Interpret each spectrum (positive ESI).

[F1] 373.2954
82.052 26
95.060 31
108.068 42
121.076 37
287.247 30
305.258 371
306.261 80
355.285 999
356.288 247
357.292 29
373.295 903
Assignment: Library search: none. Tentative formulas, best first: C22H37N4O+ 0.34. Precursor loses H2O to 355.285. Elutes at 5.9 min.

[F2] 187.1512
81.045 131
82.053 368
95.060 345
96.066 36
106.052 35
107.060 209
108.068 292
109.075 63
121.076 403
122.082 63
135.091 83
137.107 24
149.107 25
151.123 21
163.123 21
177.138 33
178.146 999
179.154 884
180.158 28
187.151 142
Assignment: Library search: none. No formula scored well. Elutes at 6.0 min.

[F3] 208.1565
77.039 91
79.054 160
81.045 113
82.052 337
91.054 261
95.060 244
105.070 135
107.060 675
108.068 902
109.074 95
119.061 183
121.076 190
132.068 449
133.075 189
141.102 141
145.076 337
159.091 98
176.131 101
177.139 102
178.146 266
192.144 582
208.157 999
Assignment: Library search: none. No formula scored well. Precursor loses CH2O to 178.146, CH4O to 176.131. By mass alone: 95.060 C5H7N2+, 81.045 C4H5N2+. Elutes at 6.0 min.

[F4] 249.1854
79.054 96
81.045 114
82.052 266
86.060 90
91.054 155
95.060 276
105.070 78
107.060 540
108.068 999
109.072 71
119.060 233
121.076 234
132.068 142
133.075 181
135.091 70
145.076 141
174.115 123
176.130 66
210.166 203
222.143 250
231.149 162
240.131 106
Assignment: Best ion formula, uncertain: C16H25O2+. This spectrum alone may not be enough to confirm it. Much of the strong signal is not assigned to this ion. Elutes at 5.9 min.

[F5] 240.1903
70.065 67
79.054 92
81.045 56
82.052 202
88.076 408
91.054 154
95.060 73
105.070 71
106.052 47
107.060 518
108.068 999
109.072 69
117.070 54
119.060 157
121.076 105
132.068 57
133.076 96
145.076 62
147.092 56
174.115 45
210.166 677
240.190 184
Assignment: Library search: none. No formula scored well. Elutes at 5.9 min.

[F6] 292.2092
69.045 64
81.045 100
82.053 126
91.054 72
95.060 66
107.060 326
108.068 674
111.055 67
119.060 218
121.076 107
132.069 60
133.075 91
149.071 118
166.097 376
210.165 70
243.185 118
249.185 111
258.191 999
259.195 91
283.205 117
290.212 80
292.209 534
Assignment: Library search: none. No formula scored well. By mass alone: 111.055 C5H7N2O+, 91.054 C7H7+, 81.045 C4H5N2+, 69.045 C3H5N2+. Elutes at 6.0 min.

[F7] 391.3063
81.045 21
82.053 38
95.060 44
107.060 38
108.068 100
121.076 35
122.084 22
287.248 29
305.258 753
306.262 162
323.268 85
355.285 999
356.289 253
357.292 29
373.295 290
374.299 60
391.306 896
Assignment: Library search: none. Tentative formulas, best first: C22H39N4O2+ 0.19. Precursor loses H2O to 373.295, 2 H2O to 355.285. Elutes at 5.9 min.

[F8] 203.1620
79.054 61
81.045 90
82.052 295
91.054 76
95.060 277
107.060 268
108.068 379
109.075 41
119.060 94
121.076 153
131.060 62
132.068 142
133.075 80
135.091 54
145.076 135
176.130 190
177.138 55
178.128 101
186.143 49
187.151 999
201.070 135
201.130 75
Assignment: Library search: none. No formula scored well. Elutes at 5.9 min.

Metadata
Organism or sample type: Spongionella (sponge)
Method: C18 reversed phase, positive ESI, Bruker ImpactII Qq-TOF
Material: frozen sponge tissue
Setting: Solomon Islands
Extract: dichloromethane-methanol (1:1)
Title: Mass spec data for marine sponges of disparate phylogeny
